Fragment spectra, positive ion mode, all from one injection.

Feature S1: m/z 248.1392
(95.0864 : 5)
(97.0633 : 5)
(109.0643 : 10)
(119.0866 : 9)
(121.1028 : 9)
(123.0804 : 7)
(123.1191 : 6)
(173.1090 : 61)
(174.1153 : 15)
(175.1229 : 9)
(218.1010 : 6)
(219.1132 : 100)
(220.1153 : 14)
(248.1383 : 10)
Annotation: Best ion formula, uncertain: C13H18N3O2+. This ion alone may not settle the call. (p = 0.60). Observed at 2.2 min.

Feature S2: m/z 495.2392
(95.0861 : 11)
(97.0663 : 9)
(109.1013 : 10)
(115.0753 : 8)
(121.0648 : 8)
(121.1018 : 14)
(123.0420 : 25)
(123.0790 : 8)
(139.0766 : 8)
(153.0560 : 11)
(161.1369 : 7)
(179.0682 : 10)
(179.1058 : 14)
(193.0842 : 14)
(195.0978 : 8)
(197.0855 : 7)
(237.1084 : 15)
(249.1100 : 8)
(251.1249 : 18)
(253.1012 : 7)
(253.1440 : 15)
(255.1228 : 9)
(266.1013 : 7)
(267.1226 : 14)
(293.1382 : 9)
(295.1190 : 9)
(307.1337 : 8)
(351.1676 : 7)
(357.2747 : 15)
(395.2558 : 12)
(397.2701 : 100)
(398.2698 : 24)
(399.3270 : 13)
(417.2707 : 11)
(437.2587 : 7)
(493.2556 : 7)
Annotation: Best ion formula, uncertain: C24H40NaO7S+. This ion alone may not settle the call. Observed at 5.4 min.

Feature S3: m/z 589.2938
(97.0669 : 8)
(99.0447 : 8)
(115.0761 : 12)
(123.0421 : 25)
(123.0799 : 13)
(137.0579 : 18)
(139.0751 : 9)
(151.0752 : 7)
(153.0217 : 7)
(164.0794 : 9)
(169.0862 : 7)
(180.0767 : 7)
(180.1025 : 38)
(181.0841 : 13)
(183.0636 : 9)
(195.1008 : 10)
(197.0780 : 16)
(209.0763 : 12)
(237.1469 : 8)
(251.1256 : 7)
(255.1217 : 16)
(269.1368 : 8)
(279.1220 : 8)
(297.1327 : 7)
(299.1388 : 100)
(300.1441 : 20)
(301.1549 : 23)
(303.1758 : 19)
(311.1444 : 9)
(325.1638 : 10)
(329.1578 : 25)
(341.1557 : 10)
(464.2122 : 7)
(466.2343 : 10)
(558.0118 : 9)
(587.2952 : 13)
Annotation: By mass alone: 115.0761 C6H11O2+, 99.0447 C5H7O2+. Formula: undetermined. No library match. Observed at 7.1 min.

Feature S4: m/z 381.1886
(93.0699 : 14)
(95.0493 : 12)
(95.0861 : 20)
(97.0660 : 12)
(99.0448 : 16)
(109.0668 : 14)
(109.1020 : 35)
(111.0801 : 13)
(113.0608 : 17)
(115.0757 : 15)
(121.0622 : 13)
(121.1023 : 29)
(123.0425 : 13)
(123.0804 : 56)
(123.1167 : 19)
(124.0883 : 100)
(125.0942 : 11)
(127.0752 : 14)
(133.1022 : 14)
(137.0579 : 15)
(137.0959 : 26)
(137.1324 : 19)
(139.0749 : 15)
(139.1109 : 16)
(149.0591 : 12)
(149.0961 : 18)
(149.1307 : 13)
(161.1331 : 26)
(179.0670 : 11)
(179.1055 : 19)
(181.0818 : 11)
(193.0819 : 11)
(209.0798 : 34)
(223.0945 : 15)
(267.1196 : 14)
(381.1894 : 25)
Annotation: Ion C18H30NaO7+, likely [M+Na]+ of C18H30O7; structure open. This scan alone may not settle the call. (p = 0.82). Observed at 11.5 min.

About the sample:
Species named by the depositors: Homo sapiens
Instrument: maXis
Preparation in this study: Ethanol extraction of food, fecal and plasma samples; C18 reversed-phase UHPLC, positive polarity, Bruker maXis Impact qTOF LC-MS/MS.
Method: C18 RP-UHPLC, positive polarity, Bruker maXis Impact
Extract: ethanol
Study: CIAO C18-LC-MS/MS Positive Polarity
